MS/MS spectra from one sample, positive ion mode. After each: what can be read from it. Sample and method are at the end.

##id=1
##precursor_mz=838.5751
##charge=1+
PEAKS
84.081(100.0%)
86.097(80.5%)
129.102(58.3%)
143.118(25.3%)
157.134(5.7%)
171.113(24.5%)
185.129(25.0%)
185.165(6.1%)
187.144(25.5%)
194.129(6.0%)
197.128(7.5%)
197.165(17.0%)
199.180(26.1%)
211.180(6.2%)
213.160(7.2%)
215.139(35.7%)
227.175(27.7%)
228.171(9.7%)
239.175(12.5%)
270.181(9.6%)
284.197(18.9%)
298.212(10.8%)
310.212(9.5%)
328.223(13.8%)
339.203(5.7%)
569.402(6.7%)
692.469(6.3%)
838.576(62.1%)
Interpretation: Small ions: 157.134 C8H17N2O+, 143.118 C7H15N2O+, 129.102 C6H13N2O+, 86.097 C5H12N+, 84.081 C5H10N+. It comes off at 428 s.

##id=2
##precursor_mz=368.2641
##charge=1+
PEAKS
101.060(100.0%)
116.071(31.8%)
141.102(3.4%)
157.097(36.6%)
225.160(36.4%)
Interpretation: Small ions: 157.097 C7H13N2O2+, 116.071 C5H10NO2+, 101.060 C5H9O2+. It comes off at 430 s.

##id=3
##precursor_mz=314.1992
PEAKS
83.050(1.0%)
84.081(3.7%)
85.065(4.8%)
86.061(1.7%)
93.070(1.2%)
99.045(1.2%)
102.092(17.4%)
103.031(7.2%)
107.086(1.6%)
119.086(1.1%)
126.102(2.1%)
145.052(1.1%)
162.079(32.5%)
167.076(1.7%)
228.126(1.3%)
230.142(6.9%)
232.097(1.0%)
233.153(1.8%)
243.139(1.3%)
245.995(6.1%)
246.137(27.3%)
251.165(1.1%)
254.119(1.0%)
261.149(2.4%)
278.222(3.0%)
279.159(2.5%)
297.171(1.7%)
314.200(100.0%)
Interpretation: Mass differences fit C5H8 to 246.137. Small ions: 102.092 C5H12NO+, 86.061 C4H8NO+, 85.065 C5H9O+, 84.081 C5H10N+. Formula candidates: C16H29ClN3O+ (71% of fragment height). It comes off at 430 s.

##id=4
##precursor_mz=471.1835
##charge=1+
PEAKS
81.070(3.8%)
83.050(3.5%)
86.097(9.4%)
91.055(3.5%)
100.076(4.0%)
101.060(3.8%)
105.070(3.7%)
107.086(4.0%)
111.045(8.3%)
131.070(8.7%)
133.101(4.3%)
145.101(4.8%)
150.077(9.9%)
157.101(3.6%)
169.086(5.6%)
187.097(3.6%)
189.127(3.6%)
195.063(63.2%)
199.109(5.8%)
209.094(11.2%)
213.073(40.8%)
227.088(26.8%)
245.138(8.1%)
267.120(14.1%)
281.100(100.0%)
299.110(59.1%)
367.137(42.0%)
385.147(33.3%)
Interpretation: Small ions: 150.077 C6H8N5+, 131.070 C6H11O3+, 111.045 C6H7O2+, 86.097 C5H12N+. Formula candidates: C18H27N6O9+ (96% of fragment height). It comes off at 431 s.

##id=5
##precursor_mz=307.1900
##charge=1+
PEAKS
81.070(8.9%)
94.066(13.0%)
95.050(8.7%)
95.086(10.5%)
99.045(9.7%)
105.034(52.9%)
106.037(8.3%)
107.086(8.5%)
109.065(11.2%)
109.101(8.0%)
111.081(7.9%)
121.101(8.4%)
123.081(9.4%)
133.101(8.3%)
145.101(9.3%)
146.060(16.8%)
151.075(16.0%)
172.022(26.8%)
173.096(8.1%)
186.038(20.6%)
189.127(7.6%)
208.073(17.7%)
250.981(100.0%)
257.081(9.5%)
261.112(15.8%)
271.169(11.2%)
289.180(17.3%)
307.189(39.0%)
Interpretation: Ion formula C18H27O4+; adduct and structure open. It comes off at 431 s.

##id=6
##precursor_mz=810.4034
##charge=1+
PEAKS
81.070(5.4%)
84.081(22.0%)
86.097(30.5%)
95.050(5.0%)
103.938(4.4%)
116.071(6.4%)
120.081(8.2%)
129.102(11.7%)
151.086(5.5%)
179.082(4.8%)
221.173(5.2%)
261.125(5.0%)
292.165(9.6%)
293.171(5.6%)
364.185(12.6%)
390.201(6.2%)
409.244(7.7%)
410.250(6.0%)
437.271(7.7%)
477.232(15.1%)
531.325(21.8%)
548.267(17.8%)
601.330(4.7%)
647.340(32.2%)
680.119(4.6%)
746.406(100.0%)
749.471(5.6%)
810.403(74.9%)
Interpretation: Small ions: 129.102 C6H13N2O+, 120.081 C8H10N+, 116.071 C5H10NO2+, 86.097 C5H12N+, 84.081 C5H10N+, 81.070 C6H9+. It comes off at 432 s.

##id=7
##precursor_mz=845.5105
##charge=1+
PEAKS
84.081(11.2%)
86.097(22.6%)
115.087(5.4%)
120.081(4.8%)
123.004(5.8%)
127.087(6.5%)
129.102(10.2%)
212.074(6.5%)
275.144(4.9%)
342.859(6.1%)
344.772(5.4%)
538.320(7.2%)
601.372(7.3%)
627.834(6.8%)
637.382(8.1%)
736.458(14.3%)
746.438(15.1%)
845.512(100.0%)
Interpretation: Small ions: 129.102 C6H13N2O+, 127.087 C6H11N2O+, 120.081 C8H10N+, 115.087 C5H11N2O+, 86.097 C5H12N+, 84.081 C5H10N+. It comes off at 432 s.

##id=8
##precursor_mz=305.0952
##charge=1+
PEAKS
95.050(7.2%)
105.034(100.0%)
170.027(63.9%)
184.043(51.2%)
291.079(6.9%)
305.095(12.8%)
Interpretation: Likely formula C15H16N2O3S ([M+H]+, ion C15H17N2O3S+). Class: Benzene and substituted derivatives. (p = 0.75). It comes off at 433 s.
Assigned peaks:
305.095 = precursor
291.079 = C14H15N2O3S+
184.043 = C8H10NO2S+
170.027 = C7H8NO2S+
105.034 = C7H5O+
95.050 = C6H7O+
Ranked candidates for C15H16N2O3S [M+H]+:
12% N-[2-(4-sulfamoylphenyl)ethyl]benzamide, NS(=O)(=O)c1ccc(CCNC(=O)c2ccccc2)cc1
5% N-methyl-N-[(4-sulfamoylphenyl)methyl]benzamide, CN(Cc1ccc(S(N)(=O)=O)cc1)C(=O)c1ccccc1
4% ethyl 2-(2-benzamidoethyl)-1,3-thiazole-4-carboxylate, CCOC(=O)c1csc(CCNC(=O)c2ccccc2)n1
79% none of these

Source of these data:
Source given for the study: environmental samples
MS platform: Q Exactive
Preparation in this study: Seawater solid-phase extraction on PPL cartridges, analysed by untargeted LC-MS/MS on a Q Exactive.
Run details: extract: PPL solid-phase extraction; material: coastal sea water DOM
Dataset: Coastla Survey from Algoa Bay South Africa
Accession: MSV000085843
